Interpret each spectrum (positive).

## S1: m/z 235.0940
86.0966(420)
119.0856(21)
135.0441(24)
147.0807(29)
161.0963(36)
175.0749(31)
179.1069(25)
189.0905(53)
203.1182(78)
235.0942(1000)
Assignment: Fragments with one fitting formula: 119.0856 C9H11+, 86.0966 C5H12N+. Often a marker: 86.0966 (leucine or isoleucine immonium); isomers are possible. Retention 4.6 min.

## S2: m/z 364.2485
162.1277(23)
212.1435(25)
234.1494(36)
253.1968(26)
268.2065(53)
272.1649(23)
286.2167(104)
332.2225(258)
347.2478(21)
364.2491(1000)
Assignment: C21H34NO4+; most likely C21H33NO4 as [M+H]+. No structure assigned. Retention 10.6 min.
Peak assignments: 364.2491 precursor; 332.2225 C20H30NO3+ loss of CH4O; 286.2167 C19H28NO+ loss of C2H6O3; 268.2065 C19H26N+ loss of C2H8O4; 234.1494 C14H20NO2+; 162.1277 C11H16N+

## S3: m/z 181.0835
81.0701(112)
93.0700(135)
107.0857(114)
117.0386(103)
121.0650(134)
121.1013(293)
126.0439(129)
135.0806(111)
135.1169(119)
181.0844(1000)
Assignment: Best ion formula, uncertain: C8H14NaO3+. Retention 5.9 min.
Peak assignments: 181.0844 precursor; 121.0650 C8H9O+ loss of H5NaO2; 107.0857 C8H11+ loss of H3NaO3; 93.0700 C7H9+ loss of CH5NaO3; 81.0701 C6H9+

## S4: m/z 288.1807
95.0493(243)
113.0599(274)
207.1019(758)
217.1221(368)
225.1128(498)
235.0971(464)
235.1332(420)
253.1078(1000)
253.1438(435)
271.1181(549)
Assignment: C14H26NO5+; most likely C14H22O5 as [M+NH4]+. No structure assigned. Retention 5.5 min.
Peak assignments: 253.1438 C14H21O4+ loss of H2O + NH3; 235.1332 C14H19O3+ loss of 2 H2O + NH3; 225.1128 C12H17O4+ loss of C2H9NO; 217.1221 C14H17O2+ loss of H9NO3; 207.1019 C12H15O3+ loss of C2H11NO2; 113.0599 C6H9O2+; 95.0493 C6H7O+

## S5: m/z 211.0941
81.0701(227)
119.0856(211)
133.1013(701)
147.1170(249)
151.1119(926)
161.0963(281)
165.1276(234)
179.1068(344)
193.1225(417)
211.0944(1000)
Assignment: C9H16NaO4+; most likely C9H16O4 as [M+Na]+. No structure assigned. Retention 8.0 min.

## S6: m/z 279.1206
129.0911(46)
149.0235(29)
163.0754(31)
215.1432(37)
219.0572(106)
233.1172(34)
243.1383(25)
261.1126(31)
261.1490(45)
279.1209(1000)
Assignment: Composition C13H20NaO5+; not identified further. Another ion of the same compound would help confirm this. Retention 7.0 min.
Peak assignments: 279.1209 precursor; 163.0754 C10H11O2+; 149.0235 C8H5O3+; 129.0911 C7H13O2+

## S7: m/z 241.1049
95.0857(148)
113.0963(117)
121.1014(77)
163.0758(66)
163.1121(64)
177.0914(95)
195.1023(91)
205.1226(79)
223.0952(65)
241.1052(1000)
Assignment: Best ion formula, uncertain: C10H18NaO5+. Another ion of the same compound would help confirm this. Retention 5.0 min.
Peak assignments: 241.1052 precursor; 223.0952 C10H16NaO4+ loss of H2O; 163.0758 C10H11O2+ loss of H7NaO3; 121.1014 C9H13+; 113.0963 C7H13O+; 95.0857 C7H11+

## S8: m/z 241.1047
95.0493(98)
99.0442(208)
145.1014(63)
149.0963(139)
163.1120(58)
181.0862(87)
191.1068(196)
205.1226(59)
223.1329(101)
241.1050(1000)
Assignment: Best ion formula, uncertain: C10H18NaO5+. Another ion of the same compound would help confirm this. Retention 5.7 min.
Peak assignments: 241.1050 precursor; 181.0862 C10H13O3+ loss of H5NaO2; 149.0963 C10H13O+ loss of H5NaO4; 99.0442 C5H7O2+; 95.0493 C6H7O+

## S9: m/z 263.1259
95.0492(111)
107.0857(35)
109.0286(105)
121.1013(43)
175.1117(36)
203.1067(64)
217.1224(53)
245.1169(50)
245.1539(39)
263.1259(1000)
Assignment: Best ion formula, uncertain: C13H20NaO4+. The call may need more than this one scan. Retention 7.7 min.
Peak assignments: 263.1259 precursor; 203.1067 C13H15O2+ loss of H5NaO2; 175.1117 C12H15O+ loss of CH5NaO3; 121.1013 C9H13+; 109.0286 C6H5O2+; 107.0857 C8H11+; 95.0492 C6H7O+

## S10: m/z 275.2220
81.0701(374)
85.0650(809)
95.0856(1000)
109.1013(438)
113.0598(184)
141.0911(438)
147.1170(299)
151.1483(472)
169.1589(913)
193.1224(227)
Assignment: C15H31O4+; most likely C15H30O4 as [M+H]+. No structure assigned. Retention 9.2 min.
Peak assignments: 169.1589 C11H21O+; 151.1483 C11H19+; 147.1170 C11H15+; 141.0911 C8H13O2+; 113.0598 C6H9O2+; 109.1013 C8H13+; 95.0856 C7H11+; 85.0650 C5H9O+; 81.0701 C6H9+

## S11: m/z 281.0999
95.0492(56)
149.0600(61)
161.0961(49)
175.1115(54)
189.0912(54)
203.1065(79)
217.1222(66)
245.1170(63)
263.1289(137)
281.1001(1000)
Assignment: C12H18NaO6+; most likely C12H18O6 as [M+Na]+. No structure assigned. This scan alone may not settle the call. Retention 5.3 min.
Peak assignments: 281.1001 precursor; 189.0912 C12H13O2+ loss of H5NaO4; 161.0961 C11H13O+; 149.0600 C9H9O2+; 95.0492 C6H7O+

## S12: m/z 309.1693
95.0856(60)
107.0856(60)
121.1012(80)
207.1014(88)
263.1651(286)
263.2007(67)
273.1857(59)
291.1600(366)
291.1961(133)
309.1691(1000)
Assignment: Best ion formula, uncertain: C17H25O5+. Retention 9.9 min.
Peak assignments: 309.1691 precursor; 291.1600 C17H23O4+ loss of H2O; 263.1651 C16H23O3+ loss of CH2O2; 207.1014 C12H15O3+; 121.1012 C9H13+; 107.0856 C8H11+; 95.0856 C7H11+

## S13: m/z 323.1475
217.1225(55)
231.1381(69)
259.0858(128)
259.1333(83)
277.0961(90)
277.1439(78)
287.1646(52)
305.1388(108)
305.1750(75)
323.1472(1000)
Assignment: Best ion formula, uncertain: C15H24NaO6+. Another ion of the same compound would help confirm this. Retention 7.0 min.
Peak assignments: 323.1472 precursor; 231.1381 C15H19O2+ loss of H5NaO4; 217.1225 C14H17O2+

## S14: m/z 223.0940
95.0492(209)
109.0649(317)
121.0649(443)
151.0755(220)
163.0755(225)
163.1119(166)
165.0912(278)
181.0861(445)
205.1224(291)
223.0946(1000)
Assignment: C10H16NaO4+; most likely C10H16O4 as [M+Na]+. No structure assigned. Retention 6.1 min.
Peak assignments: 223.0946 precursor; 181.0861 C10H13O3+ loss of H3NaO; 165.0912 C10H13O2+ loss of H3NaO2; 163.0755 C10H11O2+ loss of H5NaO2; 151.0755 C9H11O2+ loss of CH5NaO2; 121.0649 C8H9O+; 109.0649 C7H9O+; 95.0492 C6H7O+

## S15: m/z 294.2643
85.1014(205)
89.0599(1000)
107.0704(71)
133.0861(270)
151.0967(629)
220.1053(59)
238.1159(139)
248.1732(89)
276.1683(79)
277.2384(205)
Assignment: Tentatively 2-[2-(2-nonoxyethoxy)ethoxy]ethanol, CCCCCCCCCOCCOCCOCCO (C15H32O4, [M+NH4]+). Likely class: Organooxygen compounds. Retention 10.5 min.
Chance of each structure for C15H32O4 [M+NH4]+: 2-[2-(2-nonoxyethoxy)ethoxy]ethanol, CCCCCCCCCOCCOCCOCCO (0.56); 2-[2-[2-(7-methyloctoxy)ethoxy]ethoxy]ethanol, CC(C)CCCCCCOCCOCCOCCO (0.03); something else (0.41)
Peak assignments: 277.2384 C15H33O4+ loss of NH3; 151.0967 C6H15O4+; 107.0704 C4H11O3+; 85.1014 C6H13+

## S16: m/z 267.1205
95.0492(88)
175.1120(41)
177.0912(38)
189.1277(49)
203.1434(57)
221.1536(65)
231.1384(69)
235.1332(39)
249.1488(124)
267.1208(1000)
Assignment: Best ion formula, uncertain: C12H20NaO5+. Retention 7.8 min.
Peak assignments: 267.1208 precursor; 177.0912 C11H13O2+ loss of CH7NaO3; 175.1120 C12H15O+ loss of H5NaO4; 95.0492 C6H7O+

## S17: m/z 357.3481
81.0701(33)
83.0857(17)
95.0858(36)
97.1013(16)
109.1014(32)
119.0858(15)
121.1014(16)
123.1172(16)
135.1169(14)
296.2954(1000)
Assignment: C21H45N2O2+; most likely C21H44N2O2 as [M+H]+. No structure assigned. Retention 10.8 min.
Chance of each structure for C21H44N2O2 [M+H]+: 3-(hexadecanoylamino)-N,N-dimethylpropan-1-amine oxide, CCCCCCCCCCCCCCCC(=O)NCCC[N+](C)(C)[O-] (0.43); N-[3-(2-hydroxyethylamino)propyl]hexadecanamide, CCCCCCCCCCCCCCCC(=O)NCCCNCCO (0.03); something else (0.54)
Peak assignments: 296.2954 C19H38NO+ loss of C2H7NO

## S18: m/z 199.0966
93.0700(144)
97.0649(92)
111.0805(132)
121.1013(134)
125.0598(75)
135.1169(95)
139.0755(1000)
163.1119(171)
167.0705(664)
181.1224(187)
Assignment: C10H15O4+; most likely C10H14O4 as [M+H]+. No structure assigned. Retention 7.1 min.
Peak assignments: 167.0705 C9H11O3+ loss of CH4O; 139.0755 C8H11O2+ loss of C2H4O2; 125.0598 C7H9O2+ loss of C3H6O2; 121.1013 C9H13+ loss of CH2O4; 111.0805 C7H11O+ loss of C3H4O3; 97.0649 C6H9O+; 93.0700 C7H9+

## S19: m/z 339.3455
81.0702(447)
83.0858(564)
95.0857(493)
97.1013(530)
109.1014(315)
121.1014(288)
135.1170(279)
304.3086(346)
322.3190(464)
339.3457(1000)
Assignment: A weak lead: FA 22:1 amide, C22H43NO, [M+H]+. The selected precursor is its M+1 isotope peak. Retention 10.7 min.

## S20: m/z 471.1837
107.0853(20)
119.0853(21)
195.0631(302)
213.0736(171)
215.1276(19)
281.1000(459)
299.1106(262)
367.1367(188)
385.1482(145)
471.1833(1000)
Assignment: [M+Na]+ of C20H32O11; a weak lead is CC(O)CC(=O)OC(C)CC(=O)OC(C)CC(=O)OC(C)CC(=O)OC(C)CC(=O)O or something close to it. Likely class: Carboxylic acids and derivatives. Retention 7.9 min.
Chance of each structure for C20H32O11 [M+Na]+: CC(O)CC(=O)OC(C)CC(=O)OC(C)CC(=O)OC(C)CC(=O)OC(C)CC(=O)O (0.45); something else (0.55)
Peak assignments: 471.1833 precursor; 385.1482 C16H26NaO9+ loss of C4H6O2; 367.1367 C16H24NaO8+; 299.1106 C12H20NaO7+; 281.1000 C12H18NaO6+; 215.1276 C11H19O4+; 213.0736 C8H14NaO5+; 195.0631 C8H12NaO4+; 119.0853 C9H11+; 107.0853 C8H11+

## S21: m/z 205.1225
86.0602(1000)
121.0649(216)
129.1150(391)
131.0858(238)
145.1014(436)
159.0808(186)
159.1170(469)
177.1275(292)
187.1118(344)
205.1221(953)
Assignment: Composition C13H17O2+; not identified further. Retention 7.4 min.
Peak assignments: 205.1221 precursor; 187.1118 C13H15O+ loss of H2O; 177.1275 C12H17O+ loss of CO; 159.1170 C12H15+ loss of CH2O2; 159.0808 C11H11O+ loss of C2H6O; 145.1014 C11H13+ loss of C2H4O2; 131.0858 C10H11+ loss of C3H6O2; 121.0649 C8H9O+ loss of C5H8O

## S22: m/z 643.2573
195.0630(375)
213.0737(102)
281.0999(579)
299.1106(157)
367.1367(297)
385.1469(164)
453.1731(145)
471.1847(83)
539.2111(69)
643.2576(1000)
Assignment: [M+Na]+ of C28H44O15; a weak lead is CC(O)CC(=O)OC(C)CC(=O)OC(C)CC(=O)OC(C)CC(=O)OC(C)CC(=O)OC(C)CC(=O)OC(C)CC(=O)O or something close to it. Likely class: Carboxylic acids and derivatives. Retention 9.5 min.
Chance of each structure for C28H44O15 [M+Na]+: CC(O)CC(=O)OC(C)CC(=O)OC(C)CC(=O)OC(C)CC(=O)OC(C)CC(=O)OC(C)CC(=O)OC(C)CC(=O)O (0.47); something else (0.53)
Peak assignments: 643.2576 precursor; 471.1847 C20H32NaO11+; 453.1731 C20H30NaO10+; 385.1469 C16H26NaO9+; 367.1367 C16H24NaO8+; 299.1106 C12H20NaO7+; 281.0999 C12H18NaO6+; 213.0737 C8H14NaO5+; 195.0630 C8H12NaO4+

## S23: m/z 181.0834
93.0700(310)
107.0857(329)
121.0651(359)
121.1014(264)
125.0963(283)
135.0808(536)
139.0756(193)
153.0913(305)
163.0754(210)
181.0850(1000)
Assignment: Best ion formula, uncertain: C8H14NaO3+. Retention 5.1 min.
Peak assignments: 181.0850 precursor; 139.0756 C8H11O2+ loss of H3NaO; 121.0651 C8H9O+ loss of H5NaO2; 107.0857 C8H11+ loss of H3NaO3; 93.0700 C7H9+ loss of CH5NaO3

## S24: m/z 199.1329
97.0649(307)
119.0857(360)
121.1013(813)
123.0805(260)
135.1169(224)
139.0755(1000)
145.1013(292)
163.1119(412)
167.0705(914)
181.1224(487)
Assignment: C11H19O3+; most likely C11H18O3 as [M+H]+. No structure assigned. Retention 7.1 min.
Peak assignments: 181.1224 C11H17O2+ loss of H2O; 163.1119 C11H15O+ loss of 2 H2O; 145.1013 C11H13+ loss of 3 H2O; 139.0755 C8H11O2+ loss of C3H8O; 135.1169 C10H15+ loss of CH2O2 + H2O; 123.0805 C8H11O+ loss of C3H8O2; 121.1013 C9H13+ loss of C2H6O3; 119.0857 C9H11+ loss of C2H8O3; 97.0649 C6H9O+

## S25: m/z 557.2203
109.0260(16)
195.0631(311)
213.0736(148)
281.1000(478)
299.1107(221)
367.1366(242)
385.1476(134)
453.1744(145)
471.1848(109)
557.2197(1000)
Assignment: [M+Na]+ of C24H38O13; a weak lead is CC(O)CC(=O)OC(C)CC(=O)OC(C)CC(=O)OC(C)CC(=O)OC(C)CC(=O)OC(C)CC(=O)O or something close to it. Likely class: Carboxylic acids and derivatives. Retention 8.9 min.
Chance of each structure for C24H38O13 [M+Na]+: CC(O)CC(=O)OC(C)CC(=O)OC(C)CC(=O)OC(C)CC(=O)OC(C)CC(=O)OC(C)CC(=O)O (0.47); something else (0.53)
Peak assignments: 557.2197 precursor; 471.1848 C20H32NaO11+ loss of C4H6O2; 385.1476 C16H26NaO9+; 367.1366 C16H24NaO8+; 299.1107 C12H20NaO7+; 281.1000 C12H18NaO6+; 213.0736 C8H14NaO5+; 195.0631 C8H12NaO4+

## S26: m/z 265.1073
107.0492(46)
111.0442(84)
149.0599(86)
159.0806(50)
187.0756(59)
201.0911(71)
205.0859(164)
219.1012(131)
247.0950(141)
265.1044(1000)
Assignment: Neutral losses: CH2O2 to 219.1012, C2H4O2 to 205.0859, CH2O2 + H2O to 201.0911. Fragments with one fitting formula: 111.0442 C6H7O2+, 107.0492 C7H7O+. Retention 4.6 min.

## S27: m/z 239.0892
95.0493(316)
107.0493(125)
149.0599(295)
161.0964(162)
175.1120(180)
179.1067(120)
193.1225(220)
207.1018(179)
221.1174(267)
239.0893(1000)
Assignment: Best ion formula, uncertain: C10H16NaO5+. Retention 6.3 min.
Peak assignments: 239.0893 precursor; 149.0599 C9H9O2+ loss of CH7NaO3; 107.0493 C7H7O+; 95.0493 C6H7O+

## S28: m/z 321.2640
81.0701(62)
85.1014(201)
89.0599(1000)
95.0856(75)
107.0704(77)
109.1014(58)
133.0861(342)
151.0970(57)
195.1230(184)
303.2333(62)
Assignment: [M+H]+ of C17H36O5; a weak lead is 2-[2-[2-(2-nonoxyethoxy)ethoxy]ethoxy]ethanol, CCCCCCCCCOCCOCCOCCOCCO or something close to it. Likely class: Organooxygen compounds. Retention 10.5 min.
Chance of each structure for C17H36O5 [M+H]+: 2-[2-[2-(2-nonoxyethoxy)ethoxy]ethoxy]ethanol, CCCCCCCCCOCCOCCOCCOCCO (0.20); something else (0.80)
Peak assignments: 195.1230 C8H19O5+; 151.0970 C6H15O4+; 109.1014 C8H13+; 107.0704 C4H11O3+; 95.0856 C7H11+; 85.1014 C6H13+; 81.0701 C6H9+

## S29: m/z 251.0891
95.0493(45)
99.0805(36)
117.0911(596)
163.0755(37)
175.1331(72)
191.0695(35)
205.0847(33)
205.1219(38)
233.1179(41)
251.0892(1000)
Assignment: C11H16NaO5+; most likely C11H16O5 as [M+Na]+. No structure assigned. Another ion of the same compound would help confirm this. Retention 5.3 min.
Peak assignments: 251.0892 precursor; 205.0847 C10H14NaO3+ loss of CH2O2; 191.0695 C11H11O3+ loss of H5NaO2; 163.0755 C10H11O2+ loss of CH5NaO3; 117.0911 C6H13O2+; 99.0805 C6H11O+; 95.0493 C6H7O+

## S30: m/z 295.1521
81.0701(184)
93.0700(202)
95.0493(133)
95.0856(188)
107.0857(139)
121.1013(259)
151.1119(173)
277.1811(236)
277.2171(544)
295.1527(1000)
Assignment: C14H24NaO5+; most likely C14H24O5 as [M+Na]+. No structure assigned. Another ion of the same compound would help confirm this. Retention 8.8 min.
Peak assignments: 295.1527 precursor; 151.1119 C10H15O+; 121.1013 C9H13+; 107.0857 C8H11+; 95.0856 C7H11+; 95.0493 C6H7O+; 93.0700 C7H9+; 81.0701 C6H9+

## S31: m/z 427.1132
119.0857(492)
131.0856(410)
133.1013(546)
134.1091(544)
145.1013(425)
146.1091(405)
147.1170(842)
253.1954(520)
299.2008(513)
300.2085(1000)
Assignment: Fragments with one fitting formula: 147.1170 C11H15+, 145.1013 C11H13+, 133.1013 C10H13+, 131.0856 C10H11+, 119.0857 C9H11+. Retention 10.3 min.

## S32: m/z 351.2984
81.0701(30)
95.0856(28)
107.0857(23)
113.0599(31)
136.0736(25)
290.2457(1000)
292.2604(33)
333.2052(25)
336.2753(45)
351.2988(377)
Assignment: Best ion formula, uncertain: C19H40N2NaO2+. Likely class: Fatty Acyls. Retention 10.1 min.
Chance of each structure for C19H40N2O2 [M+Na]+: N,N-dimethyl-3-(tetradecanoylamino)propan-1-amine oxide, CCCCCCCCCCCCCC(=O)NCCC[N+](C)(C)[O-] (0.30); something else (0.70)
Peak assignments: 351.2988 precursor; 290.2457 C17H33NNaO+ loss of C2H7NO

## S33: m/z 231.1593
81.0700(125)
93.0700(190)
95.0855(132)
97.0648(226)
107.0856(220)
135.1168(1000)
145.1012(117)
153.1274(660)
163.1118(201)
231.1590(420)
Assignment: [M+H]+ of C12H22O4; a weak lead is 11-methoxy-11-oxoundecanoic acid, COC(=O)CCCCCCCCCC(=O)O or something close to it. Retention 9.6 min.
Chance of each structure for C12H22O4 [M+H]+: 11-methoxy-11-oxoundecanoic acid, COC(=O)CCCCCCCCCC(=O)O (0.14); Dodecanedioic acid, O=C(O)CCCCCCCCCCC(=O)O (0.13); something else (0.73)
Peak assignments: 231.1590 precursor; 163.1118 C11H15O+ loss of CH8O3; 153.1274 C10H17O+ loss of C2H6O3; 145.1012 C11H13+ loss of CH10O4; 135.1168 C10H15+ loss of C2H8O4; 107.0856 C8H11+; 97.0648 C6H9O+; 95.0855 C7H11+; 93.0700 C7H9+; 81.0700 C6H9+

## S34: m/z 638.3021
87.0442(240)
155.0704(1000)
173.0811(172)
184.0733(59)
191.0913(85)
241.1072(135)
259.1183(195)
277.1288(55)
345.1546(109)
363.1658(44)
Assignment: [M+NH4]+ of C28H44O15, probably CC(O)CC(=O)OC(C)CC(=O)OC(C)CC(=O)OC(C)CC(=O)OC(C)CC(=O)OC(C)CC(=O)OC(C)CC(=O)O. Likely class: Carboxylic acids and derivatives. Retention 9.5 min.
Chance of each structure for C28H44O15 [M+NH4]+: CC(O)CC(=O)OC(C)CC(=O)OC(C)CC(=O)OC(C)CC(=O)OC(C)CC(=O)OC(C)CC(=O)OC(C)CC(=O)O (0.75); something else (0.25)
Peak assignments: 363.1658 C16H27O9+; 345.1546 C16H25O8+; 277.1288 C12H21O7+; 259.1183 C12H19O6+; 241.1072 C12H17O5+; 191.0913 C8H15O5+; 173.0811 C8H13O4+; 155.0704 C8H11O3+; 87.0442 C4H7O2+

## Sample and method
Source given for the study: environmental samples
Instrument: Q Exactive
Material: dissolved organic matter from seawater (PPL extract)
Extract: solid phase extraction (PPL), methanol
Method: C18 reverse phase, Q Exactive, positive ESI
Project: Lab ETNP 2017 and 2018
Keywords: DOM, marine metabolomes
